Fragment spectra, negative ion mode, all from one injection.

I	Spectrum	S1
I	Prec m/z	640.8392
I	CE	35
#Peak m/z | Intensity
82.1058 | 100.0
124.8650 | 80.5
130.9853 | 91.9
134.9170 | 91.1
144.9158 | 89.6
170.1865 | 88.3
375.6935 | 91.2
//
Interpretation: Likely inorganic or metal-containing ion. The spectrum may be mixed. Retention time: 0.2 min.

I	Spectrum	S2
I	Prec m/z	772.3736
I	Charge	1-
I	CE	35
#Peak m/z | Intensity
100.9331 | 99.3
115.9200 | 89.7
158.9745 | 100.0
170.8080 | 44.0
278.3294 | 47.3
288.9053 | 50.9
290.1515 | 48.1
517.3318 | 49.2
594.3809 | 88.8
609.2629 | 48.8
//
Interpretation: No formula scored well. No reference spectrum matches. Retention time: 1.1 min.

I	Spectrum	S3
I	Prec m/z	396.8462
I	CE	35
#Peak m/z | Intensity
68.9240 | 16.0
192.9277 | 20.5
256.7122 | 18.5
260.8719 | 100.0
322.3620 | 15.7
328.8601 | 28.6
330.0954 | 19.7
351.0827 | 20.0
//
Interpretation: Likely inorganic or metal-containing ion. The spectrum may be mixed. Retention time: 1.3 min.

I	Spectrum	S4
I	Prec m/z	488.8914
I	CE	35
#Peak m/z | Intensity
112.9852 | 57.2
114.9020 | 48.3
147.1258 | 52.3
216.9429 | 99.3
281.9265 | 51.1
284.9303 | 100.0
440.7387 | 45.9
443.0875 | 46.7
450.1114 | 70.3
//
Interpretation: Likely inorganic or metal-containing ion. The spectrum may be mixed. Retention time: 1.2 min.

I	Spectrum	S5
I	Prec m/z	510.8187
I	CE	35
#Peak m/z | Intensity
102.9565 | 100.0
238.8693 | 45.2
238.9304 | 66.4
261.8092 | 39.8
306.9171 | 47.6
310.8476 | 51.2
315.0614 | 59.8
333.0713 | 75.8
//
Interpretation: Likely inorganic or metal-containing ion. The spectrum may be mixed. Retention time: 0.9 min.

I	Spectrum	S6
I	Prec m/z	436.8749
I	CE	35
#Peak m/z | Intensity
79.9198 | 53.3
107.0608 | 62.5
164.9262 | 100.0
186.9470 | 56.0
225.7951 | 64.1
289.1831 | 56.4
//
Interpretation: Likely inorganic or metal-containing ion. Retention time: 0.4 min.

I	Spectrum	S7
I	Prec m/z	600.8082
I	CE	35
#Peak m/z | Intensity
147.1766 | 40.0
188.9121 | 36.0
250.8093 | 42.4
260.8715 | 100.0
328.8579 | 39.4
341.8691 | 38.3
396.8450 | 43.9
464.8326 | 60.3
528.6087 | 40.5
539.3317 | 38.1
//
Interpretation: Likely inorganic or metal-containing ion. The spectrum may be mixed. Retention time: 1.0 min.

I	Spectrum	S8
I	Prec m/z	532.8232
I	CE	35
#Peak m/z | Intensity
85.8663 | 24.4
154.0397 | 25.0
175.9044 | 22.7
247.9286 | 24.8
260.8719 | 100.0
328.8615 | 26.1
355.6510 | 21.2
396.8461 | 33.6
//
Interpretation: Likely inorganic or metal-containing ion. This scan alone may not settle the call. Retention time: 1.2 min.

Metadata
Organism: Homo sapiens
MS platform: Obitrap ID-X Tribrid
Study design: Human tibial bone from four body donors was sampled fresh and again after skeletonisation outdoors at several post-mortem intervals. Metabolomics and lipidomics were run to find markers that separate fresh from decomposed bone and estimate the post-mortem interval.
Material: tibial bone
Clinical group: deceased body donor
Time: 834 days post-mortem
Decomposition stage: Skeletonised
Method: HILIC, negative ESI, metabolomics
Title: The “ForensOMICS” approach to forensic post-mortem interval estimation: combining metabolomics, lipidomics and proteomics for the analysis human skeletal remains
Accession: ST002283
